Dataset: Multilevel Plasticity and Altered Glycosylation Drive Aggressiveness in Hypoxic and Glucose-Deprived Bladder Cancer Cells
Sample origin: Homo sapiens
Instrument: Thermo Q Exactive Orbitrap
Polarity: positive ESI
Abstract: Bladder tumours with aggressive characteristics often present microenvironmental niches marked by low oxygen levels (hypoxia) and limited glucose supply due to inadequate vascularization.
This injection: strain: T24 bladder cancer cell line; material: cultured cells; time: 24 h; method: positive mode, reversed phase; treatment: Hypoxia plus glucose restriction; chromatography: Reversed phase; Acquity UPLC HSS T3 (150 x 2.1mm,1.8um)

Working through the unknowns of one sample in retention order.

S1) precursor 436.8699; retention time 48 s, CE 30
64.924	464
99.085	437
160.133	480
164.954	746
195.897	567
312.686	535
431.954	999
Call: Reads as inorganic or metal-containing ion. (p = 0.65)

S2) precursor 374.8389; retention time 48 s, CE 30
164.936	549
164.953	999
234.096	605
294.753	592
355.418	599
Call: Reads as inorganic or metal-containing ion. (p = 0.65)

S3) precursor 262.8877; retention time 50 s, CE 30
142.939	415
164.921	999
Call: Reads as inorganic or metal-containing ion. (p = 0.80)

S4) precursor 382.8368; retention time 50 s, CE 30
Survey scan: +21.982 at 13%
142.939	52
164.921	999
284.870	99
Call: Reads as inorganic or metal-containing ion. (p = 0.80)

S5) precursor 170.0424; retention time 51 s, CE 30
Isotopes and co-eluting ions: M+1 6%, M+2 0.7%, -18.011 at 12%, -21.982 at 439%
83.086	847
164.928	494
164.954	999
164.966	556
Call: The ion is C5H9NNaO4+. This ion alone may not settle the call. Much of the strong signal is not assigned to this ion.

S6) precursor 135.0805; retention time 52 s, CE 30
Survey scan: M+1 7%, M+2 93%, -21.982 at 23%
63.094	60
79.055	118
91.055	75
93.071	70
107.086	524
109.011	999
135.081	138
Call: The ion is C9H11O+.

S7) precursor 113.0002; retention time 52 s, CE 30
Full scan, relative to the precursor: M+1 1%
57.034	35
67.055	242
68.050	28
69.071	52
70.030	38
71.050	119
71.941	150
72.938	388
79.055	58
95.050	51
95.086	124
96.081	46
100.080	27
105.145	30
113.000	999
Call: Unassigned.

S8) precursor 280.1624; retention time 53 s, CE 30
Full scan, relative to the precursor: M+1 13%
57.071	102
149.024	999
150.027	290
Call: Tentatively Dibutyl phthalate, CCCCOC(=O)c1ccccc1C(=O)OCCCC or a related isomer (C16H22O4, [M+H]+). Class: Benzene and substituted derivatives. The selected precursor is its M+1 isotope peak. (p = 0.52)

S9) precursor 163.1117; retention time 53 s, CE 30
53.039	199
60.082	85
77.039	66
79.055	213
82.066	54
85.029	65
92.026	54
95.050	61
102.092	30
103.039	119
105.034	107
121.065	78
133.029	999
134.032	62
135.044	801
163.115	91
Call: Ion formula probably C11H15O+. The call may need more than this one scan. The spectrum may be mixed.

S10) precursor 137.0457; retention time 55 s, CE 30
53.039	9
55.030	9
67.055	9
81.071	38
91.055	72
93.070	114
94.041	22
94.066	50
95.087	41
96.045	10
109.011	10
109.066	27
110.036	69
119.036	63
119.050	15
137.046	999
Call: C5H5N4O+; most likely C5H4N4O as [M+H]+. No structure assigned. The spectrum may be mixed.

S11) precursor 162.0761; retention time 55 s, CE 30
53.040	157 = C4H5+
56.050	51 = C3H6N+
57.034	31
60.082	505 = C3H10N+
79.055	179
84.045	670 = C4H6NO+
85.029	371 = C4H5O2+
92.026	35
102.092	219
103.040	753 = C4H7O3+
105.034	88
116.071	229 = C5H10NO2+
130.050	48 = C5H8NO3+
133.029	999
135.044	673
Call: [M+H]+ of C6H11NO4; best candidate, uncertain: Glutamic acid gamma methyl ester, COC(=O)CCC(N)C(=O)O. Class: Carboxylic acids and derivatives. (p = 0.63) The spectrum may be mixed.
Chance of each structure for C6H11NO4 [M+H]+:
0.63 Glutamic acid gamma methyl ester, COC(=O)CCC(N)C(=O)O
0.03 methyl glutamate, COC(=O)C(N)CCC(=O)O
0.34 not listed

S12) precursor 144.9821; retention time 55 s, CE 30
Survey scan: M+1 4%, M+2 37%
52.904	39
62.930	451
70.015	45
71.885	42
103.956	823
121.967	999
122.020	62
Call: Reads as inorganic or metal-containing ion. (p = 0.80)

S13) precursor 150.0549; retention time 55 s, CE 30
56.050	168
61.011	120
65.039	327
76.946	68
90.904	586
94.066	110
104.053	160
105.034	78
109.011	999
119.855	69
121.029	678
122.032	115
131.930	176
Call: Ion formula probably C8H8NO2+. The spectrum may be mixed.

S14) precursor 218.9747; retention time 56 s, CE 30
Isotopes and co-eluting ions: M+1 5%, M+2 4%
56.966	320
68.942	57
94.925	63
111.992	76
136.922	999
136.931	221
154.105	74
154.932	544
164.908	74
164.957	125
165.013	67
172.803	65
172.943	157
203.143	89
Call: Reads as inorganic or metal-containing ion. (p = 0.65)

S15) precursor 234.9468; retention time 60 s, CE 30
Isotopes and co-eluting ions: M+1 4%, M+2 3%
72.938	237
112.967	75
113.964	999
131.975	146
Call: Reads as inorganic or metal-containing ion. (p = 0.80)

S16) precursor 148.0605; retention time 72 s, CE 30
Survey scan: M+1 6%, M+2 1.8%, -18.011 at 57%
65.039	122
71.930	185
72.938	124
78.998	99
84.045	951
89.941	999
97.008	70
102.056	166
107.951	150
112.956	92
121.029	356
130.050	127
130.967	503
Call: The ion is C5H10NO4+. Much of the strong signal is not assigned to this ion.

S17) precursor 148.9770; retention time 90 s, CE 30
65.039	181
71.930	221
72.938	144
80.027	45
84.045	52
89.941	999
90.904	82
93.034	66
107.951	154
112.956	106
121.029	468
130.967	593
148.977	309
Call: Reads as inorganic or metal-containing ion. (p = 0.80) The spectrum may be mixed.

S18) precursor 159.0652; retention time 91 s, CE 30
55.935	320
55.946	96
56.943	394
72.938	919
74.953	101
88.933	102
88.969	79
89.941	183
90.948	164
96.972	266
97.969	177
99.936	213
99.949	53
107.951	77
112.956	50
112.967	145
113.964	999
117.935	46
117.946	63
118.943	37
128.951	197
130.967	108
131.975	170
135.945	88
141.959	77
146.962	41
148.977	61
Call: Ion formula probably C7H11O4+. May be an in-source fragment. Much of the strong signal is not assigned to this ion. The spectrum may be mixed.

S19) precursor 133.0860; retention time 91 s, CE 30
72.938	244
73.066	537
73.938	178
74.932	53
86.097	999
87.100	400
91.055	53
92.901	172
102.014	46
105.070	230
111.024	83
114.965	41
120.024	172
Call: Neutral losses: C2H4O2 to 73.066. Small ions: 73.066 C4H9O+. The spectrum may be mixed.
